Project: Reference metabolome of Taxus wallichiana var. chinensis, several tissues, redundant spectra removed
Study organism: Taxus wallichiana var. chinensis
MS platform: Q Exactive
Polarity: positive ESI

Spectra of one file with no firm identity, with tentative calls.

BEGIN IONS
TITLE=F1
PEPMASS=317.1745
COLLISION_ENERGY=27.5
317.1744 100 C19H25O4+ precursor
239.1429 68 C17H19O+ (loss of C2H6O3)
257.1530 37 C17H21O2+ (loss of C2H4O2)
213.1273 21 C15H17O+
210.1038 17 C15H14O+•
169.1019 13 C13H13+
229.1223 13 C15H17O2+ (loss of C4H8O2)
197.0952 12
155.0850 11 C12H11+
159.0802 11 C11H11O+
147.0805 10 C10H11O+
107.0858 9 C8H11+
197.1327 9 C15H17+
143.0856 9 C11H11+
221.1321 9 C17H17+ (loss of C2H8O4)
224.1196 9 C16H16O+•
121.0648 8 C8H9O+
131.0853 8 C10H11+
93.0703 8 C7H9+
206.1087 8 C16H14+•
173.0957 8 C12H13O+
135.0804 8 C9H11O+
183.1162 7 C14H15+
181.1010 7 C14H13+
211.1483 7 C16H19+
81.0707 7 C6H9+
196.0885 7
195.0809 6
149.0959 4 C10H13O+
229.1588 4 C16H21O+ (loss of C3H4O3)
228.1145 4
69.0705 3 C5H9+
119.0856 3 C9H11+
211.1115 3 C15H15O+
167.0848 3 C13H11+
129.0695 3 C10H9+
END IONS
Ion C19H25O4+, likely [M+H]+ of C19H24O4; structure open.

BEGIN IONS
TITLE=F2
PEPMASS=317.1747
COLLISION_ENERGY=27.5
317.1745 100 C19H25O4+ precursor
239.1428 69 C17H19O+ (loss of C2H6O3)
257.1531 28 C17H21O2+ (loss of C2H4O2)
213.1269 19 C15H17O+
210.1036 14 C15H14O+•
169.1011 12 C13H13+
81.0704 12 C6H9+
147.0803 12 C10H11O+
107.0857 11 C8H11+
229.1220 9 C15H17O2+ (loss of C4H8O2)
155.0851 9 C12H11+
197.1324 9 C15H17+
197.0961 9 C14H13O+
143.0850 8 C11H11+
159.0802 8 C11H11O+
131.0856 8 C10H11+
183.1165 8 C14H15+
211.1480 8 C16H19+
206.1090 7 C16H14+•
224.1198 7 C16H16O+•
221.1323 7 C17H17+ (loss of C2H8O4)
179.0855 7
79.0547 7 C6H7+
181.1003 6
211.1125 6 C15H15O+
229.1580 6 C16H21O+ (loss of C3H4O3)
228.1145 4
145.1011 4 C11H13+
109.0649 4 C7H9O+
121.0653 4 C8H9O+
129.0699 4 C10H9+
161.0956 4 C11H13O+
117.0701 4 C9H9+
69.0341 4 C4H5O+
105.0704 4 C8H9+
193.1013 4
END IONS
Ion C19H25O4+, likely [M+H]+ of C19H24O4; structure open.

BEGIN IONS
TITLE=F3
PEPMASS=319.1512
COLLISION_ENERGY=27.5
319.1513 100 C14H19N6O3+ precursor
277.1295 98 C13H17N4O3+ (loss of CH2N2)
302.1244 50 C14H16N5O3+ (loss of NH3)
259.1188 37 C13H15N4O2+ (loss of CH4N2O)
231.0762 19 C12H11N2O3+ (loss of C2H8N4)
284.1139 13 C14H14N5O2+ (loss of H2O + NH3)
233.1392 10 C12H17N4O+ (loss of C2H2N2O2)
132.0445 7 C8H6NO+
187.0864 6 C11H11N2O+
124.0760 5 C7H10NO+
111.0556 5 C5H7N2O+
150.0557 4
END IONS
Ion formula probably C14H19N6O3+.

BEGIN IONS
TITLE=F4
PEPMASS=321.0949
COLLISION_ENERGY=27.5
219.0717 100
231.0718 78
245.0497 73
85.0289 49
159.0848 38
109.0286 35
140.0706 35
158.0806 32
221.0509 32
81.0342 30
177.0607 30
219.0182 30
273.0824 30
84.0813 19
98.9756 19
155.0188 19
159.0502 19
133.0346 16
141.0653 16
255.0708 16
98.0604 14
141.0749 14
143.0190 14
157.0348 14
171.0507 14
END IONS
Fragments with one fitting formula: 140.0706 C7H10NO2+, 109.0286 C6H5O2+, 98.0604 C5H8NO+, 85.0289 C4H5O2+, 84.0813 C5H10N+. Commonly read as 84.0813 (lysine or pipecolate immonium), though other structures fit. Formula: undetermined. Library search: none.

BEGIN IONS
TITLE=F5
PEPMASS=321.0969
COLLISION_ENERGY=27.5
139.0390 100 C7H7O3+
153.0546 93 C8H9O3+
163.0389 31 C9H7O3+
181.0496 17 C9H9O4+
321.0966 16 C16H17O7+ precursor
165.0545 14 C9H9O3+
135.0441 7 C8H7O2+
177.0546 7 C10H9O3+
195.0652 5 C10H11O4+
303.0856 4
141.0549 4
END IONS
[M+H]+ of C16H16O7, probably 4'-Methyl-epigallocatechin, COc1c(O)cc(C2Oc3cc(O)cc(O)c3CC2O)cc1O. Class: Flavonoids.
Chance of each structure for C16H16O7 [M+H]+: 4'-Methyl-epigallocatechin, COc1c(O)cc(C2Oc3cc(O)cc(O)c3CC2O)cc1O (0.72); COc1cc(C2Oc3cc(O)cc(O)c3CC2O)cc(O)c1O (0.06); not listed (0.22)

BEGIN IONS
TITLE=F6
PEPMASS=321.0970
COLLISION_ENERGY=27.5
153.0546 100 C8H9O3+
139.0391 43 C7H7O3+
163.0388 9 C9H7O3+
321.0970 7 C16H17O7+ precursor
135.0440 7 C8H7O2+
209.0808 6 C11H13O4+
183.0654 4 C9H11O4+
133.0288 4 C8H5O2+
146.0603 4
195.0653 4
END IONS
[M+H]+ of C16H16O7, probably 4'-Methyl-epigallocatechin, COc1c(O)cc(C2Oc3cc(O)cc(O)c3CC2O)cc1O. Class: Flavonoids.
Chance of each structure for C16H16O7 [M+H]+: 4'-Methyl-epigallocatechin, COc1c(O)cc(C2Oc3cc(O)cc(O)c3CC2O)cc1O (0.74); COc1cc(C2Oc3cc(O)cc(O)c3CC2O)cc(O)c1O (0.06); not listed (0.20)

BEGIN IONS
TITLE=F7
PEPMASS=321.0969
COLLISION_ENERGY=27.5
139.0390 100 C7H7O3+
153.0545 97 C8H9O3+
163.0388 28 C9H7O3+
181.0494 19 C9H9O4+
321.0966 19 C16H17O7+ precursor
165.0547 14 C9H9O3+
177.0548 8 C10H9O3+
135.0439 7 C8H7O2+
195.0648 7 C10H11O4+
303.0863 4 C16H15O6+ (loss of H2O)
END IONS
[M+H]+ of C16H16O7, probably 4'-Methyl-epigallocatechin, COc1c(O)cc(C2Oc3cc(O)cc(O)c3CC2O)cc1O. Class: Flavonoids.
Chance of each structure for C16H16O7 [M+H]+: 4'-Methyl-epigallocatechin, COc1c(O)cc(C2Oc3cc(O)cc(O)c3CC2O)cc1O (0.72); COc1cc(C2Oc3cc(O)cc(O)c3CC2O)cc(O)c1O (0.06); not listed (0.22)

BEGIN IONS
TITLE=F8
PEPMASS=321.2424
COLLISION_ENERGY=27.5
303.2304 100
133.1014 87 C10H13+
91.0549 76 C7H7+
67.0551 72 C5H7+
71.0864 70 C5H11+
171.1167 69 C13H15+
119.0857 63 C9H11+
81.0706 54 C6H9+
285.2209 49 C20H29O+ (loss of 2 H2O)
161.0962 49 C11H13O+
179.1069 48 C11H15O2+
321.2422 45 C20H33O3+ precursor
143.0857 44 C11H11+
95.0495 43 C6H7O+
151.1117 42 C10H15O+
145.1015 40 C11H13+
93.0704 38 C7H9+
107.0860 37 C8H11+
105.0701 36 C8H9+
117.0702 35 C9H9+
69.0707 34 C5H9+
187.1481 34 C14H19+
109.1015 21 C8H13+
79.0550 19 C6H7+
129.0698 19 C10H9+
147.1171 18 C11H15+
83.0498 18 C5H7O+
131.0857 17 C10H11+
139.0388 17 C7H7O3+
95.0860 17 C7H11+
121.1012 16 C9H13+
205.1607 13
55.0551 12 C4H7+
123.1171 12 C9H15+
97.0652 11 C6H9O+
135.1169 11 C10H15+
END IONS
The ion is C20H33O3+.

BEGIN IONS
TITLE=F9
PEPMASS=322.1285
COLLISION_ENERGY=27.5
160.0756 100 C10H10NO+
322.1283 22 C16H20NO6+ precursor
85.0291 13 C4H5O2+
142.0651 7 C10H8N+
69.0344 5 C4H5O+
97.0288 4 C5H5O2+
127.0390 4
END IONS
Ion C16H20NO6+, likely [M+H]+ of C16H19NO6; structure open.

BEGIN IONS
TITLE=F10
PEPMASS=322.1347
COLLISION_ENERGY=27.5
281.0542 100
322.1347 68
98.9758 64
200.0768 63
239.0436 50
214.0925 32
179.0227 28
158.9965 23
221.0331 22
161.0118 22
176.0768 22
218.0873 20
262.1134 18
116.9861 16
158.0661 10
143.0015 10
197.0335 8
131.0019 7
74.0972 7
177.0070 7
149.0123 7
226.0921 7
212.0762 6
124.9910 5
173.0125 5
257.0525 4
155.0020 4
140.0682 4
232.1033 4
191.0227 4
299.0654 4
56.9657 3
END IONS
Neutral losses: C2H4O2 to 262.1134, C6H10O4 to 176.0768. Formula: undetermined. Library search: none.

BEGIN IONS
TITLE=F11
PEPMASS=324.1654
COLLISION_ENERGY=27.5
162.1124 100 C7H16NO3+
324.1649 62 C13H26NO8+ precursor
102.0918 25 C5H12NO+
85.0290 20 C4H5O2+
84.0815 12 C5H10N+
90.0555 10 C3H8NO2+
97.0286 7 C5H5O2+
144.1021 7 C7H14NO2+
73.0657 7 C4H9O+
69.0344 6 C4H5O+
127.0391 4 C6H7O3+
55.0550 4
END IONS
Ion C13H26NO8+, likely [M+H]+ of C13H25NO8; structure open.

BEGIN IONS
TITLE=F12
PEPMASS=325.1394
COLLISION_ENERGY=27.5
191.0814 100 C10H11N2O2+
325.1391 43 C15H21N2O6+ precursor
307.1286 23 C15H19N2O5+ (loss of H2O)
81.0342 15 C5H5O+
69.0343 13 C4H5O+
175.0862 8 C10H11N2O+
99.0445 7 C5H7O2+
71.0499 5 C4H7O+
END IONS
[M+H]+ of C15H20N2O6, probably Quinoxalinedione + 2Methyl +, Cc1cc2[nH]c(=O)c(=O)n(CC(O)C(O)C(O)CO)c2cc1C.
Chance of each structure for C15H20N2O6 [M+H]+: Quinoxalinedione + 2Methyl +, Cc1cc2[nH]c(=O)c(=O)n(CC(O)C(O)C(O)CO)c2cc1C (0.84); not listed (0.16)

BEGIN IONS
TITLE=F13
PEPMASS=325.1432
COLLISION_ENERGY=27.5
325.1432 100 C20H21O4+ precursor
265.1952 11
195.1167 10 C15H15+
265.1218 9 C18H17O2+ (loss of C2H4O2)
237.1269 7 C17H17O+ (loss of C3H4O3)
181.1010 7 C14H13+
209.1321 6 C16H17+
193.1014 6 C15H13+
223.1118 6 C16H15O+
279.1381 5 C19H19O2+ (loss of CH2O2)
145.0645 5 C10H9O+
235.1118 5 C17H15O+ (loss of C3H6O3)
105.0701 5 C8H9+
129.0698 4 C10H9+
141.0698 4 C11H9+
223.1478 4 C17H19+
237.0906 4 C16H13O2+ (loss of C4H8O2)
307.1322 4 C20H19O3+ (loss of H2O)
155.0854 4 C12H11+
95.0858 4 C7H11+
145.1012 4 C11H13+
171.1161 4 C13H15+
179.0850 4 C14H11+
183.0804 4 C13H11O+
119.0855 4 C9H11+
169.0649 4 C12H9O+
209.0963 4 C15H13O+
167.0859 2 C13H11+
81.0704 2 C6H9+
91.0545 2 C7H7+
143.0854 2 C11H11+
222.1033 2 C16H14O+•
241.1217 2 C16H17O2+ (loss of C4H4O2)
194.1087 2 C15H14+•
297.1486 2 C19H21O3+ (loss of CO)
165.0700 2 C13H9+
END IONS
The ion is C20H21O4+.

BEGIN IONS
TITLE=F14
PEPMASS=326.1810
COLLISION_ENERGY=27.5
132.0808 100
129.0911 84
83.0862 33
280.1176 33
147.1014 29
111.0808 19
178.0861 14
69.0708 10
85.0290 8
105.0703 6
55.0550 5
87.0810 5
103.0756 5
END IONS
Fragments with one fitting formula: 147.1014 C7H15O3+, 129.0911 C7H13O2+, 111.0808 C7H11O+, 105.0703 C8H9+, 87.0810 C5H11O+. Formula: undetermined. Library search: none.

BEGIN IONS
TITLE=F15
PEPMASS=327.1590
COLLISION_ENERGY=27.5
327.1589 100 C20H23O4+ precursor
98.9846 15
72.0814 15
93.0701 8 C7H9+
239.1433 7 C17H19O+ (loss of C3H4O3)
309.1485 7 C20H21O3+ (loss of H2O)
145.1014 6 C11H13+
109.1019 6 C8H13+
310.3112 5
257.1188 5
149.0962 5 C10H13O+
105.0700 5 C8H9+
281.1564 5
111.0811 5 C7H11O+
107.0857 5 C8H11+
81.0707 5 C6H9+
95.0865 5 C7H11+
121.0645 5 C8H9O+
199.1127 5 C14H15O+
263.1412 5
159.0807 4 C11H11O+
171.0798 4 C12H11O+
267.1383 4 C18H19O2+ (loss of C2H4O2)
131.0861 4 C10H11+
91.0549 4 C7H7+
101.1244 4
299.1649 4 C19H23O3+ (loss of CO)
135.0806 4 C9H11O+
123.1169 4 C9H15+
121.1018 4 C9H13+
223.1120 4 C16H15O+
157.1020 4 C12H13+
279.1392 3
98.1119 3
END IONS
The ion is C20H23O4+.

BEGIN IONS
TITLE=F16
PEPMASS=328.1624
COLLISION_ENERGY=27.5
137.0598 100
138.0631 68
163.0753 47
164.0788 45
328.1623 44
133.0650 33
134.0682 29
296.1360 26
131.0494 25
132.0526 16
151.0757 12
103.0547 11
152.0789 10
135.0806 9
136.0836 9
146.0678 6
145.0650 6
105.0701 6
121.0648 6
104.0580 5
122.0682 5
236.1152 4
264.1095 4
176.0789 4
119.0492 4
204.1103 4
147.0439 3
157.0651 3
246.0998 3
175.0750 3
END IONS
Neutral losses: CH4O to 296.1360. Fragments with one fitting formula: 151.0757 C9H11O2+, 137.0598 C8H9O2+, 135.0806 C9H11O+, 121.0648 C8H9O+, 105.0701 C8H9+, 103.0547 C8H7+. Formula: undetermined. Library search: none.
